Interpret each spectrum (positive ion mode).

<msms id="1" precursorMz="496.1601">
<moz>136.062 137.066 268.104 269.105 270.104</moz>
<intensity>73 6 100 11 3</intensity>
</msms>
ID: No formula scored well. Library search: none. Eluted at 164 s.

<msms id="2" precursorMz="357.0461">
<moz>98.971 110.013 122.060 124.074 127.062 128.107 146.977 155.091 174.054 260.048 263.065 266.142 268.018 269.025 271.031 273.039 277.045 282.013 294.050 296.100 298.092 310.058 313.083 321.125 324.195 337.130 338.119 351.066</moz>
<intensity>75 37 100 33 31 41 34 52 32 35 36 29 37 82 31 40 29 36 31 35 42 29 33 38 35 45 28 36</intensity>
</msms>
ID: Losses from the precursor: C2H5NO2 to 282.013. Tentative formulas, best first: C11H15N2NaO8P+ (68% of fragment height). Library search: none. Eluted at 173 s.

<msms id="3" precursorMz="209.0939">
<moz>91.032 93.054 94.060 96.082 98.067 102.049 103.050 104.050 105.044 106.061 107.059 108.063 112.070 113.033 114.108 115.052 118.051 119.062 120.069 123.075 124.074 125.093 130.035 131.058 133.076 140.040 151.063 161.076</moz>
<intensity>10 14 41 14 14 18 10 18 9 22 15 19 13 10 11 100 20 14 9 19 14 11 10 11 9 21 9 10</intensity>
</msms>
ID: Low-mass fragments fit 96.082 C6H10N+, 93.054 C3H9O3+. No formula scored well. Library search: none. Eluted at 181 s.

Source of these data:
Sample origin: Streptomyces fradiae
MS platform: micrOTOF-Q II
Preparation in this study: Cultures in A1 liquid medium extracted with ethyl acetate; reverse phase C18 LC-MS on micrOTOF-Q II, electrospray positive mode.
This injection: medium: A1 liquid medium; insecticidal activity class: A; extract: ethyl acetate; material: bacterial culture extract; method: C18 reverse phase, ESI positive, micrOTOF-Q II
Title: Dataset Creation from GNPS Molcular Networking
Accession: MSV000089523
